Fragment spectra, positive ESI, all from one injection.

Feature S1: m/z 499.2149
HIGH [> 33 %] at m/z 331.0998 [C12H20NaO9+ (C10H16O2 lost)] 499.2152 [C22H36NaO11+ (precursor)].
Annotation?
Ion formula probably C22H36NaO11+. (p = 0.81). Collision energy 27.5.

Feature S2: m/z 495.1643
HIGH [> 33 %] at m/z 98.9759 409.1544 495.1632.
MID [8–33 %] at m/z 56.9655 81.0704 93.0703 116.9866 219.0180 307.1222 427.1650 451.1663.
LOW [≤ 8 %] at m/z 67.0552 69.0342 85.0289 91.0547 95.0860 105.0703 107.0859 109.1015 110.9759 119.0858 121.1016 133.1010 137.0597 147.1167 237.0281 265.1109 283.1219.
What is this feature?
By mass alone: 147.1167 C11H15+, 133.1010 C10H13+, 121.1016 C9H13+, 119.0858 C9H11+, 109.1015 C8H13+, 107.0859 C8H11+, 105.0703 C8H9+, 95.0860 C7H11+, 93.0703 C7H9+, 91.0547 C7H7+, 85.0289 C4H5O2+, 81.0704 C6H9+. Formula: undetermined. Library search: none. Collision energy 27.5.

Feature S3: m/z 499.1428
HIGH [> 33 %] at m/z 499.1419 [C20H28NaO13+ (precursor)].
LOW [≤ 8 %] at m/z 69.0342 [C4H5O+] 69.0706 [C5H9+] 71.0498 [C4H7O+] 73.0290 [C3H5O2+] 81.0705 [C6H9+] 85.0290 [C4H5O2+] 97.0291 [C5H5O2+] 98.9759 109.1015 [C8H13+] 131.0194 143.0188 [C2H7O7+] 145.0355 151.1121 [C10H15O+] 155.0194 [C3H7O7+] 157.1226 [C9H17O2+] 161.0297 163.0390 [C9H7O3+] 169.1226 [C10H17O2+] 173.0293 [C3H9O8+] 181.0345 [C5H9O7+] 187.1331 [C10H19O3+] 205.1432 [C10H21O4+] 223.0451 [C7H11O8+] 265.0561 [C9H13O9+] 289.0558 [C11H13O9+] 317.0847 [C11H18NaO9+ (C9H10O4 lost)] 367.0949.
Annotation?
Ion formula probably C20H28NaO13+. (p = 0.59). Collision energy 27.5.

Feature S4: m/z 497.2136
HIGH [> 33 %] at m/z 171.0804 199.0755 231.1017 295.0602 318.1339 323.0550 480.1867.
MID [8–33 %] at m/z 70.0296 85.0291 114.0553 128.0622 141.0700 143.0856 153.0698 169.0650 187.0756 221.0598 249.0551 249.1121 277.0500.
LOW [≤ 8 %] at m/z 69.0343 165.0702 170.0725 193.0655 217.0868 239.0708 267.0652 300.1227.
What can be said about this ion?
By mass alone: 171.0804 C12H11O+, 143.0856 C11H11+, 141.0700 C11H9+, 114.0553 C5H8NO2+. Formula: undetermined. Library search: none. Collision energy 27.5.

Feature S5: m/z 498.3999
HIGH [> 33 %] at m/z 57.0708 [C4H9+] 89.0603 [C4H9O2+] 133.0861 [C6H13O3+].
MID [8–33 %] at m/z 71.0863 [C5H11+] 85.1019 [C6H13+] 177.1121 [C8H17O4+] 243.2317 [C15H31O2+] 327.2026 [C14H31O8+ (C11H25N lost)] 481.3739 [C25H53O8+ (NH3 lost)].
LOW [≤ 8 %] at m/z 73.0655 [C4H9O+] 81.0704 [C6H9+] 95.0859 [C7H11+] 97.1015 [C7H13+] 99.1172 [C7H15+] 107.0856 [C8H11+] 117.0912 [C6H13O2+] 155.1794 [C11H23+] 287.2574.
Which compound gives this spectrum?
Tentatively CCCCCCCCCCCOCCOCCOCCOCCOCCOCCOCCO or a related isomer (C25H52O8, [M+NH4]+). Likely class: Organooxygen compounds. (p = 0.52). Collision energy 27.5.
Ranked candidates for C25H52O8 [M+NH4]+: CCCCCCCCCCOCC(C)OCCOCCOCCOCCOCCOCCO 30% | CCCCCCCCCCCOCCOCCOCCOCCOCCOCCOCCO 12% | none of these 58%

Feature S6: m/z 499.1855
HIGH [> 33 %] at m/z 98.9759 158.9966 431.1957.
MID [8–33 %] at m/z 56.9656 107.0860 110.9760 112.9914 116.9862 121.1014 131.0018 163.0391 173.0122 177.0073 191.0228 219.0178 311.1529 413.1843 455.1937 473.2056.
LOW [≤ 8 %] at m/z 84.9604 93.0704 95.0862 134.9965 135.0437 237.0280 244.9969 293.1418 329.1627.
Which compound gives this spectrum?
By mass alone: 121.1014 C9H13+, 107.0860 C8H11+, 95.0862 C7H11+, 93.0704 C7H9+. Formula: undetermined. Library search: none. Collision energy 27.5.

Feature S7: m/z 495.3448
HIGH [> 33 %] at m/z 495.3446 [C30H48NaO4+ (precursor)].
MID [8–33 %] at m/z 477.3333.
LOW [≤ 8 %] at m/z 55.0551 [C4H7+] 57.0706 [C4H9+] 67.0550 [C5H7+] 69.0705 [C5H9+] 71.0861 [C5H11+] 81.0708 [C6H9+] 95.0860 [C7H11+] 109.1014 [C8H13+] 119.0860 [C9H11+] 121.1020 [C9H13+] 153.0529 [C6H10NaO3+] 165.0935 250.1331 [C16H19NaO+•] 412.2130 474.8052.
What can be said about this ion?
Ion C30H48NaO4+, likely [M+Na]+ of C30H48O4; structure open. (p = 0.97). Collision energy 27.5.
Ranked candidates for C30H48O4 [M+Na]+: C=C1C(=CC=C2CCCC3(C)C2CCC3C(C)C(=O)CCCC(O)(CC)CC)CC(O)CC1O 6% | C=C1C(=CC=C2CCCC3(C)C2CCC3C(C)CCCC(C)(C)O)CC(O)C2CC(CO)OC12 4% | C=C1CC(CCC(=O)O)C(O)CC1=CC=C1CCCC2(C)C1CCC2C(C)CCCC(C)(C)O 3% | none of these 87%

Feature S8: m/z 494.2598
HIGH [> 33 %] at m/z 71.0500 [C4H7O+] 85.0291 [C4H5O2+] 129.0549 [C6H9O3+].
MID [8–33 %] at m/z 57.0343 [C3H5O+] 69.0707 [C5H9+] 83.0498 [C5H7O+] 123.1173 [C9H15+] 147.0651 [C6H11O4+] 151.1119 [C10H15O+] 297.1696 [C16H25O5+ (C6H15NO6 lost)].
LOW [≤ 8 %] at m/z 81.0704 [C6H9+] 97.0289 [C5H5O2+] 111.0444 [C6H7O2+] 127.0388 [C6H7O3+].
Best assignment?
Tentatively CC(C)=CCCC(C)=CC(=O)OC1OC(COC2OC(C)C(O)C(O)C2O)C(O)C(O)C1O or a related isomer (C22H36O11, [M+NH4]+). (p = 0.50). Collision energy 27.5.
Ranked candidates for C22H36O11 [M+NH4]+: CC(C)=CCCC(C)=CC(=O)OC1OC(COC2OC(C)C(O)C(O)C2O)C(O)C(O)C1O 22% | none of these 78%

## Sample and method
Study organism: Ilex latifolia
Acquired on: Q Exactive
Data set: Reference metabolome of Ilex latifolia, several tissues, redundant spectra removed
